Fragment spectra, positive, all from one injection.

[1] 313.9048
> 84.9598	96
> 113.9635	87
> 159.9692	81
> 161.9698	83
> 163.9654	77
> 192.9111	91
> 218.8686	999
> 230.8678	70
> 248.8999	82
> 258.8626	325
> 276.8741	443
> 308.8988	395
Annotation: Reads as inorganic or metal-containing ion. It comes off at 11.9 min.

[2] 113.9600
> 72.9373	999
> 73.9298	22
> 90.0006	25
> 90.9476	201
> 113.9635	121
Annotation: Reads as inorganic or metal-containing ion. It comes off at 11.9 min.

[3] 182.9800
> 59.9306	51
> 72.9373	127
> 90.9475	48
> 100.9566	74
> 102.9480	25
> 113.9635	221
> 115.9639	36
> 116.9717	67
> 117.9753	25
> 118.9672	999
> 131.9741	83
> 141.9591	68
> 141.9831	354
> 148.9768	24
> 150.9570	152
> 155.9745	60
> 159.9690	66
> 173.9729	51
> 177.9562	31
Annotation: Reads as inorganic or metal-containing ion. It comes off at 11.9 min.

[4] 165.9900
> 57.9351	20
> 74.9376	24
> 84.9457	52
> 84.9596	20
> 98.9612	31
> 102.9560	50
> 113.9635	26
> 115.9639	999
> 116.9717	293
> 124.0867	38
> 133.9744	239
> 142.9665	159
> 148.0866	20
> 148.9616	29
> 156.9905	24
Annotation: Reads as inorganic or metal-containing ion. It comes off at 11.9 min.

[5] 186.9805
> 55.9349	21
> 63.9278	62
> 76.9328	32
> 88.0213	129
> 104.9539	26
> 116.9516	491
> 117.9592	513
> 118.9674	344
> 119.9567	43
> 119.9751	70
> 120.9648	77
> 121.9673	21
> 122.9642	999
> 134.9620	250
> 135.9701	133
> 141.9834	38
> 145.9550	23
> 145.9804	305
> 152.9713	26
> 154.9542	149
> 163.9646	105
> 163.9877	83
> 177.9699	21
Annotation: Reads as inorganic or metal-containing ion. It comes off at 11.9 min.

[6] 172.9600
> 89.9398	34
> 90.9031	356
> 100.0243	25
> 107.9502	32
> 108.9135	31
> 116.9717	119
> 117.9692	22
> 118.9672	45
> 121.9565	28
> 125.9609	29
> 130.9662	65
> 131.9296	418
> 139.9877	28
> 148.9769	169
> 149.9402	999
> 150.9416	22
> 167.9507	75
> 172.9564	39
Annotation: Reads as inorganic or metal-containing ion. It comes off at 11.9 min.

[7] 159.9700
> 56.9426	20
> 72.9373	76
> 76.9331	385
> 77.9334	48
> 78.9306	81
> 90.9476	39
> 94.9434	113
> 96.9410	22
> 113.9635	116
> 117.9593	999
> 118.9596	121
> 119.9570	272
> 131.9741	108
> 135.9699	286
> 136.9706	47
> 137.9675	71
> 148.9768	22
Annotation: Reads as inorganic or metal-containing ion. It comes off at 11.9 min.

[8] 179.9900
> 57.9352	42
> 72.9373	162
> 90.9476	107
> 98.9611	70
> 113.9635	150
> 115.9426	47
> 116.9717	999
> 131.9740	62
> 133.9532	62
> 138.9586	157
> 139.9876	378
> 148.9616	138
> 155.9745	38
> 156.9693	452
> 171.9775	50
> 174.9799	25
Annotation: Reads as inorganic or metal-containing ion. It comes off at 11.9 min.

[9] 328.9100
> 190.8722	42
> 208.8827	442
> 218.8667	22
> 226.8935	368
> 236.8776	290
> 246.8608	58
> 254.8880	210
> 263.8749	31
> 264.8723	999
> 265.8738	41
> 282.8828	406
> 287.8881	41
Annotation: Reads as inorganic or metal-containing ion. It comes off at 11.9 min.

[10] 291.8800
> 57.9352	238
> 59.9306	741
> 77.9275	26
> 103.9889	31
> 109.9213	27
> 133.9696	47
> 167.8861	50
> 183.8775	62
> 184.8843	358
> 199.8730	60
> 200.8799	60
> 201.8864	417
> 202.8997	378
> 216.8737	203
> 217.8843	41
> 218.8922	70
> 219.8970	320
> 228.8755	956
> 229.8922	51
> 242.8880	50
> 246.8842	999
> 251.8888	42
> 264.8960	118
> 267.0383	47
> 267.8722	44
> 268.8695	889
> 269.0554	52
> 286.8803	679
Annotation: Reads as inorganic or metal-containing ion. It comes off at 11.9 min.

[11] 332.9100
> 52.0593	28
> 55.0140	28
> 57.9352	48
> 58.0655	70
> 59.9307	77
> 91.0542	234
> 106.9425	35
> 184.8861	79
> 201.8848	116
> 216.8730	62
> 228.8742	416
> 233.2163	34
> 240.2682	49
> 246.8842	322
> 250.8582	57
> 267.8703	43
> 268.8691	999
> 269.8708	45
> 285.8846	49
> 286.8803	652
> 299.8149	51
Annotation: Reads as inorganic or metal-containing ion. It comes off at 11.9 min.

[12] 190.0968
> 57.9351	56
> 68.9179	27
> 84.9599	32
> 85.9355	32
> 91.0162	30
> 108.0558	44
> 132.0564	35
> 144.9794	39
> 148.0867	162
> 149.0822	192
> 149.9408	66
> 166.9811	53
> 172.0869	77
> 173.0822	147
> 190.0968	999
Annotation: Tentative composition C10H12N3O+. It comes off at 11.9 min.

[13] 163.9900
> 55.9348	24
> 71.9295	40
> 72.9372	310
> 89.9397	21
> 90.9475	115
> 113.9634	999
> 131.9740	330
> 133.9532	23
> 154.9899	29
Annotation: Reads as inorganic or metal-containing ion. It comes off at 11.9 min.

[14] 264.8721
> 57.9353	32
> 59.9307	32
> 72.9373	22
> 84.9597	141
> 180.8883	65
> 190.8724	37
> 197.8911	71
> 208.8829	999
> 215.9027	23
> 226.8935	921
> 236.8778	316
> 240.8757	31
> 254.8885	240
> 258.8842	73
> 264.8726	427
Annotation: Reads as inorganic or metal-containing ion. It comes off at 11.9 min.

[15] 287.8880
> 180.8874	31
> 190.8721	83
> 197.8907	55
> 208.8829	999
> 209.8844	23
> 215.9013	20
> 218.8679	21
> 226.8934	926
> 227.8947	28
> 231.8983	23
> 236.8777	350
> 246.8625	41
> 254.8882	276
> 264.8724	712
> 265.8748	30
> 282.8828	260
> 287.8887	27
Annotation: Reads as inorganic or metal-containing ion. It comes off at 11.9 min.

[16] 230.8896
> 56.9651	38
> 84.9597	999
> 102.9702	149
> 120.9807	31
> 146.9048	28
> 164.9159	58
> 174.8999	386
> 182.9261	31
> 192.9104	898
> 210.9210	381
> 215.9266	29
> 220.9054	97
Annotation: Reads as inorganic or metal-containing ion. It comes off at 11.9 min.

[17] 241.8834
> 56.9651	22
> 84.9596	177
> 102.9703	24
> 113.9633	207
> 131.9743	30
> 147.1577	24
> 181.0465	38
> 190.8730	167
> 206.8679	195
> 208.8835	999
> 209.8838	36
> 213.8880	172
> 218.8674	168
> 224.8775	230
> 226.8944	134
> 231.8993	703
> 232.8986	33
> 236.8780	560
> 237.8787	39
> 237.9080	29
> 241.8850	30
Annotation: Reads as inorganic or metal-containing ion. It comes off at 11.9 min.

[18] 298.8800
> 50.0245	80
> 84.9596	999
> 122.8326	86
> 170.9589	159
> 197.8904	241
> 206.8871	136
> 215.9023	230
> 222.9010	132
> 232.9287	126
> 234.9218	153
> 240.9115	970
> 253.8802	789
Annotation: Reads as inorganic or metal-containing ion. It comes off at 11.9 min.

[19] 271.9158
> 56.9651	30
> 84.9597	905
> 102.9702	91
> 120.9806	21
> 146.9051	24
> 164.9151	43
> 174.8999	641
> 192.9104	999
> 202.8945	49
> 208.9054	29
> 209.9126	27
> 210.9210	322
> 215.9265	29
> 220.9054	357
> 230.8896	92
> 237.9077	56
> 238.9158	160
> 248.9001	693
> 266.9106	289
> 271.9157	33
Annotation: Reads as inorganic or metal-containing ion. It comes off at 11.9 min.

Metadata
Organism: Mus musculus
MS platform: Q Exactive
Preparation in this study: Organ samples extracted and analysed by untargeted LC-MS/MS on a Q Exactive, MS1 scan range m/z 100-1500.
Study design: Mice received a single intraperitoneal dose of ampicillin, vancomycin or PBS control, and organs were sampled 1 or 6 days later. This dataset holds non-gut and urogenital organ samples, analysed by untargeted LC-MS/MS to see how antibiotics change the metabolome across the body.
Run details: sex: female
Project: ABX 3D Mouse Plates 22-28
Tags: 3DMouse
Accession: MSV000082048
